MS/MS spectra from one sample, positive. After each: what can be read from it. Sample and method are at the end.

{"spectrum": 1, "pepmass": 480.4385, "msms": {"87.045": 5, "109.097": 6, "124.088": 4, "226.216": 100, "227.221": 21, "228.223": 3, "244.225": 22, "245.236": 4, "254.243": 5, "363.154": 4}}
Ion formula probably C30H58NO3+. This scan alone may not settle the call. tR 557 s.
Peaks:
- 226.216 = C14H28NO+
- 244.225 = C14H30NO2+

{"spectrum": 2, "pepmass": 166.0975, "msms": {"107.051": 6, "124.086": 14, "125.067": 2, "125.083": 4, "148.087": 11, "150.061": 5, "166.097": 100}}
Ion formula probably C8H12N3O+. This scan alone may not settle the call. tR 595 s.
Peaks:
- 124.086 = C6H10N3+ loss of C2H2O
- 148.087 = C8H10N3+ loss of H2O
- 166.097 = C8H12N3O+ precursor

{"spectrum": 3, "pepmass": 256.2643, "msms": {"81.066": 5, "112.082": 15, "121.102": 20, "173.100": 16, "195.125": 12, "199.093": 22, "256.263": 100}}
Ion formula probably C16H34NO+. This scan alone may not settle the call. tR 582 s.

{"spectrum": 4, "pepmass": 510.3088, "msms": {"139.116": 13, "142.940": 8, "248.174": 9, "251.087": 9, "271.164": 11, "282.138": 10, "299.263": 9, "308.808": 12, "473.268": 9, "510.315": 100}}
Ion formula probably C33H40N3O2+. This scan alone may not settle the call. tR 594 s.

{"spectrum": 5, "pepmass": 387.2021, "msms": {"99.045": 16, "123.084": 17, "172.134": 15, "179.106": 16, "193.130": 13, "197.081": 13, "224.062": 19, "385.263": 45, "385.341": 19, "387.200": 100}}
Low-mass fragments fit 99.045 C5H7O2+. tR 565 s.

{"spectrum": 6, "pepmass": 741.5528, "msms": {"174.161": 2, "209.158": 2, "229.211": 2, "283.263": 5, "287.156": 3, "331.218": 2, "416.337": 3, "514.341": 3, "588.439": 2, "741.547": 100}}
No annotation. tR 572 s.

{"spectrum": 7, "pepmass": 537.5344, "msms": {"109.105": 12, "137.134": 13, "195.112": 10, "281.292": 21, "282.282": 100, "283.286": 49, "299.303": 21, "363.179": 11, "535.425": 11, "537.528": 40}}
Ion formula probably C34H69N2O2+. tR 585 s.

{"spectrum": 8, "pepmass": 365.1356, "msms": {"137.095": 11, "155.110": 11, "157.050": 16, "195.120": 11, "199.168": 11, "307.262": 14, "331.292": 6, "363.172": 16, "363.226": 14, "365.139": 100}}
Composition C20H22NaO5+; not identified further. This ion alone may not settle the call. tR 577 s.

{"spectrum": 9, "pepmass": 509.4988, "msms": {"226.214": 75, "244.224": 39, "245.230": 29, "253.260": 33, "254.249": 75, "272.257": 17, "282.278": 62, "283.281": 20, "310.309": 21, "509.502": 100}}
Ion formula probably C32H65N2O2+. This scan alone may not settle the call. tR 586 s.

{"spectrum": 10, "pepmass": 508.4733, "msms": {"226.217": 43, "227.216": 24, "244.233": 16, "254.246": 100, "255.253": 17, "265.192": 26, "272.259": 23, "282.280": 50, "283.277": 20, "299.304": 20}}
Ion formula probably C32H62NO3+. This scan alone may not settle the call. tR 589 s.

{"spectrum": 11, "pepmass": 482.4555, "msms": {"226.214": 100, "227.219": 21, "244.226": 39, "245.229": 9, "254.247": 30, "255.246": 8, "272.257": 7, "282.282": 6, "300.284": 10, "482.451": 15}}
Composition C30H60NO3+; not identified further. This scan alone may not settle the call. Much of the strong signal is not assigned to this ion. tR 582 s.

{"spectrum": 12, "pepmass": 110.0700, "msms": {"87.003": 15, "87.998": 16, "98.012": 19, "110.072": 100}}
Composition C5H8N3+; not identified further. This scan alone may not settle the call. tR 597 s.

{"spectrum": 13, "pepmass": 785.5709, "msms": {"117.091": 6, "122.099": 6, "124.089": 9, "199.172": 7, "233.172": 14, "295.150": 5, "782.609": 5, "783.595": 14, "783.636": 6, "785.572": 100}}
Unassigned. tR 572 s.

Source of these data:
Sample origin: Homo sapiens
Acquired on: maXis
Preparation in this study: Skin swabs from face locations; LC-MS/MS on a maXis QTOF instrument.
Time: day 1, 8 hours after first use
Treatment: Colgate facial cleanser
Material: facial skin swab
Study: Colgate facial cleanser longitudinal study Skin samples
